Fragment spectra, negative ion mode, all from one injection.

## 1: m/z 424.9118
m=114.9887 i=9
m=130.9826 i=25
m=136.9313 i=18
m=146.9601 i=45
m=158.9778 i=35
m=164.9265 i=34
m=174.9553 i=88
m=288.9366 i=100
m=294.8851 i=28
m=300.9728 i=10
Likely inorganic or metal-containing ion. (p = 0.80). Eluted at 11.5 min. CE 40.

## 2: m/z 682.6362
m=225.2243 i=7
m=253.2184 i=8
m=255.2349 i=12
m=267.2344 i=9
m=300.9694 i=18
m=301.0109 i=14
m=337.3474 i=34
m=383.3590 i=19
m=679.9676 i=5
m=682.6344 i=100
Tentative composition C42H84NO5-. Eluted at 11.5 min. CE 40.

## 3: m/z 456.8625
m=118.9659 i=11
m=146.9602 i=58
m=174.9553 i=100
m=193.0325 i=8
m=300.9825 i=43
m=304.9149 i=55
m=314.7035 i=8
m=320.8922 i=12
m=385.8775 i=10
Likely inorganic or metal-containing ion. (p = 0.80). Eluted at 11.5 min. CE 40.

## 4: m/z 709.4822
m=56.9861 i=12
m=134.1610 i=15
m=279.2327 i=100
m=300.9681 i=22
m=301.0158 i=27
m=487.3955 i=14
Tentative composition C40H70O8P-. A better scan would help confirm this. The spectrum may be mixed. Eluted at 11.5 min. CE 40.

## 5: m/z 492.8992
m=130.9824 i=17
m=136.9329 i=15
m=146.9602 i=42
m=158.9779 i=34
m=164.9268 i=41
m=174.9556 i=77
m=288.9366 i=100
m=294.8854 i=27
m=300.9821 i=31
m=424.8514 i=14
Likely inorganic or metal-containing ion. (p = 0.80). Eluted at 11.5 min. CE 40.

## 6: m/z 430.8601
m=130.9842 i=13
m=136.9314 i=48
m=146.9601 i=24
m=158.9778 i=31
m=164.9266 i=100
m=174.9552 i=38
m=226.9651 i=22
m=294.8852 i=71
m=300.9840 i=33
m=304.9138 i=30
Likely inorganic or metal-containing ion. (p = 0.80). Eluted at 11.5 min. CE 40.

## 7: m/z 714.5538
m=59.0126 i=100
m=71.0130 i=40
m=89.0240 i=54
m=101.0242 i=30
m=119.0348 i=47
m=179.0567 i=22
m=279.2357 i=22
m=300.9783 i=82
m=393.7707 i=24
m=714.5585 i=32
Probably HexCer 34:1;O3, C40H77NO9, as [M-H]-. (p = 0.82). Eluted at 11.5 min. CE 40.

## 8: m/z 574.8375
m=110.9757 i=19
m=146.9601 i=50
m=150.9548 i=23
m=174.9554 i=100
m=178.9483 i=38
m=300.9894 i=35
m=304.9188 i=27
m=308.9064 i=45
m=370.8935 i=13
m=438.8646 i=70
Likely inorganic or metal-containing ion. (p = 0.80). Eluted at 11.5 min. CE 40.

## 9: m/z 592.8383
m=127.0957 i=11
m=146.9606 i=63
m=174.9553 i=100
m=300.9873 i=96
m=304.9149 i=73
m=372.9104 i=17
Likely inorganic or metal-containing ion. (p = 0.80). Eluted at 11.5 min. CE 40.

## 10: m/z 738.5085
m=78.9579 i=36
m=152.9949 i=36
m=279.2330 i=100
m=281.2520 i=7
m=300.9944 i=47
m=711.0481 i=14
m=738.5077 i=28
The ion is C41H73NO8P-. A better scan would help confirm this. Eluted at 11.5 min. CE 40.

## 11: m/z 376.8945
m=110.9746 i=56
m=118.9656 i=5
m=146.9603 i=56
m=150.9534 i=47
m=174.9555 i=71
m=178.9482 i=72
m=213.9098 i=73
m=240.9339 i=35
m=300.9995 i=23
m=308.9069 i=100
Likely inorganic or metal-containing ion. (p = 0.80). Eluted at 11.5 min. CE 40.

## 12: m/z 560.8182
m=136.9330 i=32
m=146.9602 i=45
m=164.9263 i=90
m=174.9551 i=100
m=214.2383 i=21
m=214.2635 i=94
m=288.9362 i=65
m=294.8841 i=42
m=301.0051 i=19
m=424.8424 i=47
Likely inorganic or metal-containing ion. (p = 0.80) The spectrum may be mixed. Eluted at 11.6 min. CE 40.

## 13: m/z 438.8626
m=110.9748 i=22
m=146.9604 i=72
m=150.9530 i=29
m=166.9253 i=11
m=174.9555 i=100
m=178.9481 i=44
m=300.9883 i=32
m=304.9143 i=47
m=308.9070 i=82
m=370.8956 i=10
Likely inorganic or metal-containing ion. (p = 0.80). Eluted at 11.6 min. CE 40.

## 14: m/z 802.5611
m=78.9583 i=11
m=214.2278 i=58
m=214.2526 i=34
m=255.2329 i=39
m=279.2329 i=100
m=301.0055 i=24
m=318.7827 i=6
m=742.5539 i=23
The ion is C43H81NO10P-. Eluted at 11.6 min. CE 40.

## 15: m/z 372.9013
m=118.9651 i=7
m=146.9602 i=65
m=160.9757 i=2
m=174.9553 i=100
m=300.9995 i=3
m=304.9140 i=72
Likely inorganic or metal-containing ion. (p = 0.80). Eluted at 11.6 min. CE 40.

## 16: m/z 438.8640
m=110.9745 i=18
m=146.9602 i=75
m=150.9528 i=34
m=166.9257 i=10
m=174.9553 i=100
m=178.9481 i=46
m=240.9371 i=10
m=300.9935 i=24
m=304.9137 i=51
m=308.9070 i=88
Likely inorganic or metal-containing ion. (p = 0.80). Eluted at 11.6 min. CE 40.

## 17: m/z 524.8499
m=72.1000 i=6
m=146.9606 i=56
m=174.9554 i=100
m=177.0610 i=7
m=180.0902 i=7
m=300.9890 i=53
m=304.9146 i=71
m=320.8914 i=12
Likely inorganic or metal-containing ion. (p = 0.80). Eluted at 11.6 min. CE 40.

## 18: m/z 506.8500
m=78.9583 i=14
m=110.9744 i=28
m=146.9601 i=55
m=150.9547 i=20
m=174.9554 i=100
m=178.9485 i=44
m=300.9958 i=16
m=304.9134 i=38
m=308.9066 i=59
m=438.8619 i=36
Likely inorganic or metal-containing ion. (p = 0.80). Eluted at 11.6 min. CE 40.

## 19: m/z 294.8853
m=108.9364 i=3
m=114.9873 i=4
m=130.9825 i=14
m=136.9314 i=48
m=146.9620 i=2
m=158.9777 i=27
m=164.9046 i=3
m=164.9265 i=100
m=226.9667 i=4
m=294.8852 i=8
Likely inorganic or metal-containing ion. (p = 0.80). Eluted at 11.6 min. CE 40.

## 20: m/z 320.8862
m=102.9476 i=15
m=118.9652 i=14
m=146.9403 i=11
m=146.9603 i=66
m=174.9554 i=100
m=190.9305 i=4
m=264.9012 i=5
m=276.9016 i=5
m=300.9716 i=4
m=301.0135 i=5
Likely inorganic or metal-containing ion. (p = 0.80). Eluted at 11.6 min. CE 40.

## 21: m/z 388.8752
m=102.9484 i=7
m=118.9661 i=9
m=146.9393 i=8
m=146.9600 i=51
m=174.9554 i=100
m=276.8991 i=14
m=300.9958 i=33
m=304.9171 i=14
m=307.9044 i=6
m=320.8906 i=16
Likely inorganic or metal-containing ion. (p = 0.80). Eluted at 11.6 min. CE 40.

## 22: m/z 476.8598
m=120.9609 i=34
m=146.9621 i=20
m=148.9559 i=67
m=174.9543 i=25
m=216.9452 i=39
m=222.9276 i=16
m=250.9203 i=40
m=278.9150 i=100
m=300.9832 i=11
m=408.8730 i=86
Likely inorganic or metal-containing ion. (p = 0.80). Eluted at 11.6 min. CE 40.

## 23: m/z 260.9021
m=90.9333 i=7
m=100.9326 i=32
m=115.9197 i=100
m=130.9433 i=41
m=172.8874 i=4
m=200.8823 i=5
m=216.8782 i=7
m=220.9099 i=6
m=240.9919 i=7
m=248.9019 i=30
Likely inorganic or metal-containing ion. (p = 0.80). Eluted at 11.6 min. CE 40.

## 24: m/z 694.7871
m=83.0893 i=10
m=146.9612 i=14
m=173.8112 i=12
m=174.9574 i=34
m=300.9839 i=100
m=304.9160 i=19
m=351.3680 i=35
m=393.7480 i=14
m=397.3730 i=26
Likely inorganic or metal-containing ion. (p = 0.80) The spectrum may be mixed. Eluted at 11.6 min. CE 40.

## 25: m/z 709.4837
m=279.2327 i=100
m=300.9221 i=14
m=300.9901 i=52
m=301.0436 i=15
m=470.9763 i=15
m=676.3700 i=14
Tentative composition C40H70O8P-. A better scan would help confirm this. The spectrum may be mixed. Eluted at 11.6 min. CE 40.

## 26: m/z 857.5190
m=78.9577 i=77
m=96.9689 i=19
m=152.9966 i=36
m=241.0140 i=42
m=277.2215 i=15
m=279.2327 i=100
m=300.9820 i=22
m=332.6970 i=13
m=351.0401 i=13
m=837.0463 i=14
Tentative composition C45H78O13P-. A better scan would help confirm this. Eluted at 11.6 min. CE 40.

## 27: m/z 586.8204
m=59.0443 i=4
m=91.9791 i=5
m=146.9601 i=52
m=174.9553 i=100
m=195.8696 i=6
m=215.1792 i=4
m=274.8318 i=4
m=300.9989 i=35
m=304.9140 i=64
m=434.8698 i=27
Likely inorganic or metal-containing ion. (p = 0.80). Eluted at 11.6 min. CE 40.

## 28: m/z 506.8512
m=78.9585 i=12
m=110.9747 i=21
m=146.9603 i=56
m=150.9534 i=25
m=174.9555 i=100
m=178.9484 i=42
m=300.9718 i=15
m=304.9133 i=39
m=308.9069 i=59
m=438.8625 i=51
Likely inorganic or metal-containing ion. (p = 0.80). Eluted at 11.6 min. CE 40.

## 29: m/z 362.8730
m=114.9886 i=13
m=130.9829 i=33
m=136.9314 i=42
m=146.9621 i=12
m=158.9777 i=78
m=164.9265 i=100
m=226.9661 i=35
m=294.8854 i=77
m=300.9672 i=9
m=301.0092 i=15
Likely inorganic or metal-containing ion. (p = 0.80) The spectrum may be mixed. Eluted at 11.6 min. CE 40.

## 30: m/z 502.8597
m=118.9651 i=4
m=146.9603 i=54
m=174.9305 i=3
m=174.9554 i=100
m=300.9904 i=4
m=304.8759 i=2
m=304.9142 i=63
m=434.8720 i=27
Likely inorganic or metal-containing ion. (p = 0.80). Eluted at 11.6 min. CE 40.

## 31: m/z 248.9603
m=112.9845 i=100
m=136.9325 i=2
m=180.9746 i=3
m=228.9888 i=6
Likely salt cluster ion: C4O4F6Na-. (p = 0.97). Eluted at 11.6 min. CE 40.

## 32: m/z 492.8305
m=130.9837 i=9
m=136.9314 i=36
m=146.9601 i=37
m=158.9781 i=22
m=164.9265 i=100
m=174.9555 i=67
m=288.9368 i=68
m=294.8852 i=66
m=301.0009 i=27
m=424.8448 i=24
Likely inorganic or metal-containing ion. (p = 0.80) The spectrum may be mixed. Eluted at 11.6 min. CE 40.

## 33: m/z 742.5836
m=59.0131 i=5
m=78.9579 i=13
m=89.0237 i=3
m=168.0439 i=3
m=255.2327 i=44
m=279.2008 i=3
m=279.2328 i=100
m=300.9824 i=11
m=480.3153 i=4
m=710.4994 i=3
Tentative composition C42H80NO9-. The spectrum may be mixed. Eluted at 11.6 min. CE 40.

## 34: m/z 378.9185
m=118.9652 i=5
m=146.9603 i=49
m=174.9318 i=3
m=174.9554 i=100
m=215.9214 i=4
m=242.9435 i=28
Likely inorganic or metal-containing ion. (p = 0.80). Eluted at 11.6 min. CE 40.

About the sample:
Source: Triticum aestivum
Mass spectrometer: Thermo Q Exactive HF-X Orbitrap
Preparation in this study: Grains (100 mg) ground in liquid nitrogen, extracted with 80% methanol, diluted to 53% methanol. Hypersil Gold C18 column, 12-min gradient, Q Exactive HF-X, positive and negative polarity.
Strain: Zhoumai 22
Material: grain
Method: negative polarity, C18
Extract: 80% methanol
This injection: sample source: wheat grains
Project: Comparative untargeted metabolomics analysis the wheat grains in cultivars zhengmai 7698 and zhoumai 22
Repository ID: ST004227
